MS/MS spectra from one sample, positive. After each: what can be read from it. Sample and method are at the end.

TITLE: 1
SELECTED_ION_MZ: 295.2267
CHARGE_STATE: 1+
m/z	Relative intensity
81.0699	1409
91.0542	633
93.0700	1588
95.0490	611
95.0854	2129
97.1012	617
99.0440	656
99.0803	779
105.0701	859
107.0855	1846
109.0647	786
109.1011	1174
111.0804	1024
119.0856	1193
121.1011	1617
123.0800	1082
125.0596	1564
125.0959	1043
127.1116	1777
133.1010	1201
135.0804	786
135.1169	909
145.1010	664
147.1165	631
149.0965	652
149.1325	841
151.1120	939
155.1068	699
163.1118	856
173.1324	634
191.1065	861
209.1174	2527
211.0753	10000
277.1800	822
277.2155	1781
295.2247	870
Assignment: C18H31O3+; most likely C18H30O3 as [M+H]+. No structure assigned. Estimated probability 0.95. Eluted at 277 s.
Peaks: 81.0699 C6H9+; 91.0542 C7H7+; 93.0700 C7H9+; 95.0490 C6H7O+; 95.0854 C7H11+; 97.1012 C7H13+; 99.0440 C5H7O2+; 99.0803 C6H11O+; 105.0701 C8H9+; 107.0855 C8H11+; 109.0647 C7H9O+; 109.1011 C8H13+; 111.0804 C7H11O+; 119.0856 C9H11+; 123.0800 C8H11O+; 125.0596 C7H9O2+; 127.1116 C8H15O+; 133.1010 C10H13+; 135.1169 C10H15+; 145.1010 C11H13+; 147.1165 C11H15+; 149.0965 C10H13O+; 149.1325 C11H17+; 151.1120 C10H15O+; 155.1068 C9H15O2+; 163.1118 C11H15O+; 209.1174 C12H17O3+; 277.2155 C18H29O2+; 295.2247 C18H31O3+ (precursor)

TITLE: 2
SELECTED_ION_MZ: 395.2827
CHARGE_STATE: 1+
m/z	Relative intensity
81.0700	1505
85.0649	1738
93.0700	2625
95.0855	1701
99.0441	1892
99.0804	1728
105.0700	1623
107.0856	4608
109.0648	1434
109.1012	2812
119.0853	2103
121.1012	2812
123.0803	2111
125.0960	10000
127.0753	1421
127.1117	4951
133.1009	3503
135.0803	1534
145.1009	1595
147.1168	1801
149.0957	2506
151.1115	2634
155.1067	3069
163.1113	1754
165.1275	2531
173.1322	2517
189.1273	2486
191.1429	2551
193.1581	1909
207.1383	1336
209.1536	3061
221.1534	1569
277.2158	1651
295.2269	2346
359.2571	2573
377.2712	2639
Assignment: Mass differences fit H2O to 377.2712. Low-mass fragments fit 173.1322 C13H17+, 165.1275 C11H17O+, 163.1113 C11H15O+, 155.1067 C9H15O2+, 151.1115 C10H15O+, 149.0957 C10H13O+, 147.1168 C11H15+, 145.1009 C11H13+, 133.1009 C10H13+, 127.1117 C8H15O+, 127.0753 C7H11O2+, 123.0803 C8H11O+, 119.0853 C9H11+, 109.1012 C8H13+, 109.0648 C7H9O+, 107.0856 C8H11+, 105.0700 C8H9+, 99.0804 C6H11O+, 99.0441 C5H7O2+, 95.0855 C7H11+, 93.0700 C7H9+, 85.0649 C5H9O+, 81.0700 C6H9+. Ranked ion formulas (unconfirmed): C20H43O5S+ (score 0.23, explains 95%). Eluted at 275 s.

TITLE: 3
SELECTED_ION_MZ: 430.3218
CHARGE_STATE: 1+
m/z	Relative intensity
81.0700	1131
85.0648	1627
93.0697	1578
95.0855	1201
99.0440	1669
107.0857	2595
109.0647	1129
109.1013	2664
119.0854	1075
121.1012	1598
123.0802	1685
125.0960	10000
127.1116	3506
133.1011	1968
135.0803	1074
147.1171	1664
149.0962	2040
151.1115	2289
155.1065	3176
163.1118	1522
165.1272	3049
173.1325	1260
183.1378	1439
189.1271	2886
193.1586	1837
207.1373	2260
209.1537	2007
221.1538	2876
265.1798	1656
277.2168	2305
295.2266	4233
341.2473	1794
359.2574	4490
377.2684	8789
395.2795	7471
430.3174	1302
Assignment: Low-mass fragments fit 173.1325 C13H17+, 165.1272 C11H17O+, 163.1118 C11H15O+, 155.1065 C9H15O2+, 151.1115 C10H15O+, 149.0962 C10H13O+, 147.1171 C11H15+, 133.1011 C10H13+, 127.1116 C8H15O+, 123.0802 C8H11O+, 119.0854 C9H11+, 109.1013 C8H13+, 109.0647 C7H9O+, 107.0857 C8H11+, 99.0440 C5H7O2+, 95.0855 C7H11+, 93.0697 C7H9+, 85.0648 C5H9O+, 81.0700 C6H9+. Eluted at 278 s.

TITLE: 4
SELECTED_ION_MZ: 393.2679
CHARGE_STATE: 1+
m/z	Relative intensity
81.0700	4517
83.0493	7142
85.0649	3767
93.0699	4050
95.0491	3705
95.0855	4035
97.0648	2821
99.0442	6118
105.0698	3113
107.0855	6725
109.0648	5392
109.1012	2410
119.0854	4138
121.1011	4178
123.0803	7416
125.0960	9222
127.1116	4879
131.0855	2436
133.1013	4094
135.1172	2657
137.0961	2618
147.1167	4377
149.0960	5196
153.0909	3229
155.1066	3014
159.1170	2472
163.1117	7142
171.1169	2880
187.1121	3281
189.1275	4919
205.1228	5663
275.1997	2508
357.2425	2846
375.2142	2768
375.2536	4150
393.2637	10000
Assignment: Ranked ion formulas (unconfirmed): C20H41O5S+ (score 0.59, explains 96%); C21H37N4OS+ (score 0.15, explains 85%). The first would be C20H40O5S as [M+H]+. Under C20H41O5S+: main product ions: 275.1997 C18H27O2+, 205.1228 C13H17O2+, 189.1275 C13H17O+, 187.1121 C13H15O+, 171.1169 C13H15+, 163.1117 C11H15O+, 159.1170 C12H15+, 155.1066 C9H15O2+, 153.0909 C9H13O2+, 149.0960 C10H13O+, 147.1167 C11H15+, 137.0961 C9H13O+, 135.1172 C10H15+, 133.1013 C10H13+, 131.0855 C10H11+, 127.1116 C8H15O+, 123.0803 C8H11O+, 119.0854 C9H11+, 109.1012 C8H13+, 109.0648 C7H9O+, 107.0855 C8H11+, 105.0698 C8H9+, 99.0442 C5H7O2+, 97.0648 C6H9O+, 95.0855 C7H11+, 95.0491 C6H7O+, 93.0699 C7H9+, 85.0649 C5H9O+, 83.0493 C5H7O+, 81.0700 C6H9+. Eluted at 277 s.

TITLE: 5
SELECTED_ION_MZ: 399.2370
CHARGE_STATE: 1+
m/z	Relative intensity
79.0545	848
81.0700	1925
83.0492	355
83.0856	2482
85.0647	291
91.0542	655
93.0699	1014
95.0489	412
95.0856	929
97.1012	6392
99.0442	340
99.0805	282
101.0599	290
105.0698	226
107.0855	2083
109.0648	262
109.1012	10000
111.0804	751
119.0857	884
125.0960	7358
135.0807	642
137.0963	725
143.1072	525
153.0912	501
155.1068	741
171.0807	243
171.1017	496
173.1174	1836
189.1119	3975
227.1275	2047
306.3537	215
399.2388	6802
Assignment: C21H35O7+; most likely C21H34O7 as [M+H]+. No structure assigned. Estimated probability 0.74. Eluted at 276 s.
Peaks: 79.0545 C6H7+; 81.0700 C6H9+; 83.0856 C6H11+; 91.0542 C7H7+; 93.0699 C7H9+; 95.0489 C6H7O+; 95.0856 C7H11+; 97.1012 C7H13+; 107.0855 C8H11+; 109.1012 C8H13+; 111.0804 C7H11O+; 119.0857 C9H11+; 137.0963 C9H13O+; 143.1072 C8H15O2+; 153.0912 C9H13O2+; 155.1068 C9H15O2+; 171.1017 C9H15O3+; 173.1174 C9H17O3+; 189.1119 C9H17O4+; 227.1275 C12H19O4+; 399.2388 C21H35O7+ (precursor)

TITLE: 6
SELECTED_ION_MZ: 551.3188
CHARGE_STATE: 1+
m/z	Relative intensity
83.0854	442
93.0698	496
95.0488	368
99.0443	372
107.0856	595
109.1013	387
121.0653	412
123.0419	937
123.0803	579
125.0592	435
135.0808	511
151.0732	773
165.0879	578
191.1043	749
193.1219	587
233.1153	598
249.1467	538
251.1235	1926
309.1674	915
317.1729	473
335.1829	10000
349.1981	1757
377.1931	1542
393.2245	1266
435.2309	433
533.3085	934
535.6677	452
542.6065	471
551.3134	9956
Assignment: Low-mass fragments fit 123.0803 C8H11O+, 107.0856 C8H11+. Ranked ion formulas (unconfirmed): C28H48NaO9+ (score 0.48, explains 86%). Eluted at 274 s.

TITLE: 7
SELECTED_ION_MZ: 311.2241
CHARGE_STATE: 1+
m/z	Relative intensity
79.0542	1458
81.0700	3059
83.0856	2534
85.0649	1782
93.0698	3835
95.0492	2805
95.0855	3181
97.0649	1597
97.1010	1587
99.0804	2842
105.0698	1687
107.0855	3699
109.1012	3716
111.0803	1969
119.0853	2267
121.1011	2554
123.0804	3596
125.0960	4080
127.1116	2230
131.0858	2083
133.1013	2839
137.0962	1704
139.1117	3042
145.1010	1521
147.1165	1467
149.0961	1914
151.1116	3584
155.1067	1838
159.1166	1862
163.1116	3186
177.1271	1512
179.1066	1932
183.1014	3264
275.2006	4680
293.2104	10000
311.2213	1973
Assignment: Ion formula probably C18H31O4+. Estimated probability 0.80. Eluted at 271 s.
Peaks: 79.0542 C6H7+; 81.0700 C6H9+; 83.0856 C6H11+; 85.0649 C5H9O+; 93.0698 C7H9+; 95.0492 C6H7O+; 95.0855 C7H11+; 97.0649 C6H9O+; 97.1010 C7H13+; 99.0804 C6H11O+; 105.0698 C8H9+; 107.0855 C8H11+; 109.1012 C8H13+; 111.0803 C7H11O+; 119.0853 C9H11+; 123.0804 C8H11O+; 127.1116 C8H15O+; 131.0858 C10H11+; 133.1013 C10H13+; 137.0962 C9H13O+; 139.1117 C9H15O+; 145.1010 C11H13+; 147.1165 C11H15+; 149.0961 C10H13O+; 151.1116 C10H15O+; 155.1067 C9H15O2+; 159.1166 C12H15+; 163.1116 C11H15O+; 177.1271 C12H17O+; 179.1066 C11H15O2+; 183.1014 C10H15O3+; 275.2006 C18H27O2+; 293.2104 C18H29O3+; 311.2213 C18H31O4+ (precursor)

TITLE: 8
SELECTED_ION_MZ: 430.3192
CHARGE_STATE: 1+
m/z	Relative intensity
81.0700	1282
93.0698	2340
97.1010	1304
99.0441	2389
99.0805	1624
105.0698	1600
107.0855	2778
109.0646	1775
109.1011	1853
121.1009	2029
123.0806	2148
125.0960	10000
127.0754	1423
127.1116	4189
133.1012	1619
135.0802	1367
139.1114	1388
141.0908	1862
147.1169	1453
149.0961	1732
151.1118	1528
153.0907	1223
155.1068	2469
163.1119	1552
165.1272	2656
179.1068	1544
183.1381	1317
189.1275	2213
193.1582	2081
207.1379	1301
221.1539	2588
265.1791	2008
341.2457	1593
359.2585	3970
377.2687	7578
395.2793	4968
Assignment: Low-mass fragments fit 165.1272 C11H17O+, 163.1119 C11H15O+, 155.1068 C9H15O2+, 151.1118 C10H15O+, 149.0961 C10H13O+, 147.1169 C11H15+, 141.0908 C8H13O2+, 139.1114 C9H15O+, 133.1012 C10H13+, 127.1116 C8H15O+, 127.0754 C7H11O2+, 123.0806 C8H11O+, 109.1011 C8H13+, 109.0646 C7H9O+, 107.0855 C8H11+, 105.0698 C8H9+, 99.0805 C6H11O+, 99.0441 C5H7O2+, 97.1010 C7H13+, 93.0698 C7H9+, 81.0700 C6H9+. Eluted at 270 s.

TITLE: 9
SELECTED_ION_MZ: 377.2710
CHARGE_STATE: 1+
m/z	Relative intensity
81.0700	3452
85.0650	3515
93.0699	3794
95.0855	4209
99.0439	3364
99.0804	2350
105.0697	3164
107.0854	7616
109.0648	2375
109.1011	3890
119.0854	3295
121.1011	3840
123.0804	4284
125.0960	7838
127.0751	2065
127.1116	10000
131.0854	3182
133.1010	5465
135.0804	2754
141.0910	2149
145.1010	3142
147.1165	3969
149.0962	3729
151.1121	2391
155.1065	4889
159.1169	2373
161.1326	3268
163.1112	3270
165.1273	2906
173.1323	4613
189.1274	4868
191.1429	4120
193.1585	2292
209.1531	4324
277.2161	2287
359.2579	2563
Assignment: Ranked ion formulas (unconfirmed): C20H41O4S+ (score 0.83, explains 95%). The first would be C20H40O4S as [M+H]+. Under C20H41O4S+: peaks explained: 277.2161 C18H29O2+, 193.1585 C13H21O+, 191.1429 C13H19O+, 189.1274 C13H17O+, 173.1323 C13H17+, 165.1273 C11H17O+, 163.1112 C11H15O+, 161.1326 C12H17+, 159.1169 C12H15+, 155.1065 C9H15O2+, 151.1121 C10H15O+, 149.0962 C10H13O+, 147.1165 C11H15+, 145.1010 C11H13+, 141.0910 C8H13O2+, 133.1010 C10H13+, 131.0854 C10H11+, 127.1116 C8H15O+, 127.0751 C7H11O2+, 123.0804 C8H11O+, 119.0854 C9H11+, 109.1011 C8H13+, 109.0648 C7H9O+, 107.0854 C8H11+, 105.0697 C8H9+, 99.0804 C6H11O+, 99.0439 C5H7O2+, 95.0855 C7H11+, 93.0699 C7H9+, 85.0650 C5H9O+, 81.0700 C6H9+. Eluted at 274 s.

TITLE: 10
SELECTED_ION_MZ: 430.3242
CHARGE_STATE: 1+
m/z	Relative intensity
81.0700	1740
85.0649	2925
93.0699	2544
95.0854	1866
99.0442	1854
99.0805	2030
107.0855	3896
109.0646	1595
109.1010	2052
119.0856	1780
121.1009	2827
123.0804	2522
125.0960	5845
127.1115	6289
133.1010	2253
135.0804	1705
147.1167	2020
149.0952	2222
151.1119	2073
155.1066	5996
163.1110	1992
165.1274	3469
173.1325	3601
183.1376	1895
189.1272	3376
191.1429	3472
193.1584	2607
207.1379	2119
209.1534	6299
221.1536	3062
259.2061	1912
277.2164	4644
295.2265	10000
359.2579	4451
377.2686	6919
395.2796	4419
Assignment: Low-mass fragments fit 173.1325 C13H17+, 165.1274 C11H17O+, 155.1066 C9H15O2+, 151.1119 C10H15O+, 147.1167 C11H15+, 133.1010 C10H13+, 127.1115 C8H15O+, 123.0804 C8H11O+, 119.0856 C9H11+, 109.1010 C8H13+, 109.0646 C7H9O+, 107.0855 C8H11+, 99.0805 C6H11O+, 99.0442 C5H7O2+, 95.0854 C7H11+, 93.0699 C7H9+, 85.0649 C5H9O+, 81.0700 C6H9+. Eluted at 275 s.

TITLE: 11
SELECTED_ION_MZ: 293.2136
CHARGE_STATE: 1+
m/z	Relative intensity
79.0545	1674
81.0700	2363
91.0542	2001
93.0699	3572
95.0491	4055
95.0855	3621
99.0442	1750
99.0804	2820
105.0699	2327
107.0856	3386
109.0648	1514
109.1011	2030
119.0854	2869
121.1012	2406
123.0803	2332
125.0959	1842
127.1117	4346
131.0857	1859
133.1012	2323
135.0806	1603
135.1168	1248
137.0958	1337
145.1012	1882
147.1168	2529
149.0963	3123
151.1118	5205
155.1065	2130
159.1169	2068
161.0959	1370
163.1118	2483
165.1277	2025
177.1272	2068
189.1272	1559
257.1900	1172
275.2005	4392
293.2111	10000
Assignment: Ion formula probably C18H29O3+. Estimated probability 0.80. Eluted at 271 s.
Peaks: 79.0545 C6H7+; 81.0700 C6H9+; 91.0542 C7H7+; 93.0699 C7H9+; 95.0491 C6H7O+; 95.0855 C7H11+; 99.0442 C5H7O2+; 99.0804 C6H11O+; 105.0699 C8H9+; 107.0856 C8H11+; 109.0648 C7H9O+; 109.1011 C8H13+; 119.0854 C9H11+; 123.0803 C8H11O+; 127.1117 C8H15O+; 131.0857 C10H11+; 133.1012 C10H13+; 135.1168 C10H15+; 137.0958 C9H13O+; 145.1012 C11H13+; 147.1168 C11H15+; 149.0963 C10H13O+; 151.1118 C10H15O+; 155.1065 C9H15O2+; 159.1169 C12H15+; 161.0959 C11H13O+; 163.1118 C11H15O+; 165.1277 C11H17O+; 177.1272 C12H17O+; 189.1272 C13H17O+; 257.1900 C18H25O+; 275.2005 C18H27O2+; 293.2111 C18H29O3+ (precursor)

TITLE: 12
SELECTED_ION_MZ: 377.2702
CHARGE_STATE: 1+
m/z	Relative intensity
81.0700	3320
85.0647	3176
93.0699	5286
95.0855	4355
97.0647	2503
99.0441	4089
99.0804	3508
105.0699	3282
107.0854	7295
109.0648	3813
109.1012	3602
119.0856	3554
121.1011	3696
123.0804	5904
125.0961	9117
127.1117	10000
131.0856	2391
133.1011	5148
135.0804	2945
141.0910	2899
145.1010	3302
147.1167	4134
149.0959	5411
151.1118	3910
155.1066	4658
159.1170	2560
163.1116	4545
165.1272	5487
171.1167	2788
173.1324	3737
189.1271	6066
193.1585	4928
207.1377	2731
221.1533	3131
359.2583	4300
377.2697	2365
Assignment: Low-mass fragments fit 173.1324 C13H17+, 171.1167 C13H15+, 165.1272 C11H17O+, 163.1116 C11H15O+, 159.1170 C12H15+, 155.1066 C9H15O2+, 151.1118 C10H15O+, 149.0959 C10H13O+, 147.1167 C11H15+, 145.1010 C11H13+, 141.0910 C8H13O2+, 133.1011 C10H13+, 131.0856 C10H11+, 127.1117 C8H15O+, 123.0804 C8H11O+, 119.0856 C9H11+, 109.1012 C8H13+, 109.0648 C7H9O+, 107.0854 C8H11+, 105.0699 C8H9+, 99.0804 C6H11O+, 99.0441 C5H7O2+, 97.0647 C6H9O+, 95.0855 C7H11+, 93.0699 C7H9+, 85.0647 C5H9O+, 81.0700 C6H9+. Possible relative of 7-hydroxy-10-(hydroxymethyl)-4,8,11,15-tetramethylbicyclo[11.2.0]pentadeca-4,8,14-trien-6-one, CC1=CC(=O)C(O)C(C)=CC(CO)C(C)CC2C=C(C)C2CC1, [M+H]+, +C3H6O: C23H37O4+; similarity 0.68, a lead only. Eluted at 268 s.

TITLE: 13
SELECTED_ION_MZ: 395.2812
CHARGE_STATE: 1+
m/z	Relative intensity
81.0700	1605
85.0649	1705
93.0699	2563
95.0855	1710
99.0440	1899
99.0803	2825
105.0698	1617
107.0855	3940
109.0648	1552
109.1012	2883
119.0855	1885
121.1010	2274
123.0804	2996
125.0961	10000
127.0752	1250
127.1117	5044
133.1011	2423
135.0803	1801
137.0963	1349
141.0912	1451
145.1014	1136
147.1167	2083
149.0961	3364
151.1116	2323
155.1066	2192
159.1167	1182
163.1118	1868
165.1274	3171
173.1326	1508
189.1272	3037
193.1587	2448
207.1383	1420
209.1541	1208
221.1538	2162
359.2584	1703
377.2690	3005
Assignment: Low-mass fragments fit 173.1326 C13H17+, 165.1274 C11H17O+, 163.1118 C11H15O+, 159.1167 C12H15+, 155.1066 C9H15O2+, 151.1116 C10H15O+, 149.0961 C10H13O+, 147.1167 C11H15+, 145.1014 C11H13+, 141.0912 C8H13O2+, 137.0963 C9H13O+, 133.1011 C10H13+, 127.1117 C8H15O+, 127.0752 C7H11O2+, 123.0804 C8H11O+, 119.0855 C9H11+, 109.1012 C8H13+, 109.0648 C7H9O+, 107.0855 C8H11+, 105.0698 C8H9+, 99.0803 C6H11O+, 99.0440 C5H7O2+, 95.0855 C7H11+, 93.0699 C7H9+, 85.0649 C5H9O+, 81.0700 C6H9+. Eluted at 269 s.

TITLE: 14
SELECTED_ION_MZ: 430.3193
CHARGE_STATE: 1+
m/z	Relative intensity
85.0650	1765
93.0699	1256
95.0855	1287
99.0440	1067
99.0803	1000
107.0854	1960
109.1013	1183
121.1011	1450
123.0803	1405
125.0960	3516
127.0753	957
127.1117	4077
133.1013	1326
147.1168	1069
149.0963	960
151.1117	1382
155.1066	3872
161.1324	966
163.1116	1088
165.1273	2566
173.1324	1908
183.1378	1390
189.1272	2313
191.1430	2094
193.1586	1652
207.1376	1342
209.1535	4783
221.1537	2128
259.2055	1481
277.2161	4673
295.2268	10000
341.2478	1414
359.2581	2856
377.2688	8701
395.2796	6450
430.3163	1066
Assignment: Low-mass fragments fit 173.1324 C13H17+, 165.1273 C11H17O+, 163.1116 C11H15O+, 161.1324 C12H17+, 155.1066 C9H15O2+, 151.1117 C10H15O+, 149.0963 C10H13O+, 147.1168 C11H15+, 133.1013 C10H13+, 127.1117 C8H15O+, 127.0753 C7H11O2+, 123.0803 C8H11O+, 109.1013 C8H13+, 107.0854 C8H11+, 99.0803 C6H11O+, 99.0440 C5H7O2+, 95.0855 C7H11+, 93.0699 C7H9+, 85.0650 C5H9O+. Eluted at 276 s.

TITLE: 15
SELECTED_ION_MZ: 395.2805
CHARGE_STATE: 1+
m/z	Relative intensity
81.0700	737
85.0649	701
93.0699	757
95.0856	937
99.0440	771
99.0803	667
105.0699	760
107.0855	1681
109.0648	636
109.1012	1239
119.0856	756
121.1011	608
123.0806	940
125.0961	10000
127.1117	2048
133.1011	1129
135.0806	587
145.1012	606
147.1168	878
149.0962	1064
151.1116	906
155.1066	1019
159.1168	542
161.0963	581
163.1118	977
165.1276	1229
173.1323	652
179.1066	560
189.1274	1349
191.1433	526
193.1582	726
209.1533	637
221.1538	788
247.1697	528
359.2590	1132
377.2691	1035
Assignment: Mass differences fit H2O to 377.2691, 2 H2O to 359.2590. Low-mass fragments fit 173.1323 C13H17+, 165.1276 C11H17O+, 163.1118 C11H15O+, 159.1168 C12H15+, 155.1066 C9H15O2+, 151.1116 C10H15O+, 149.0962 C10H13O+, 147.1168 C11H15+, 145.1012 C11H13+, 133.1011 C10H13+, 127.1117 C8H15O+, 123.0806 C8H11O+, 119.0856 C9H11+, 109.1012 C8H13+, 109.0648 C7H9O+, 107.0855 C8H11+, 105.0699 C8H9+, 99.0803 C6H11O+, 99.0440 C5H7O2+, 95.0856 C7H11+, 93.0699 C7H9+, 85.0649 C5H9O+, 81.0700 C6H9+. Ranked ion formulas (unconfirmed): C24H35N4O+ (score 0.49, explains 83%). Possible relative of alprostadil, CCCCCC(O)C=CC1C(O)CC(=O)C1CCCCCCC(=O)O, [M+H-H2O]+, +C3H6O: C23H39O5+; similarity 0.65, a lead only. Eluted at 277 s.

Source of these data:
Species named by the depositors: Homo sapiens
Acquired on: Q Exactive
Material: surface swab
Setting: house
Extract: ethanol
Dataset: Homechem LCMS data
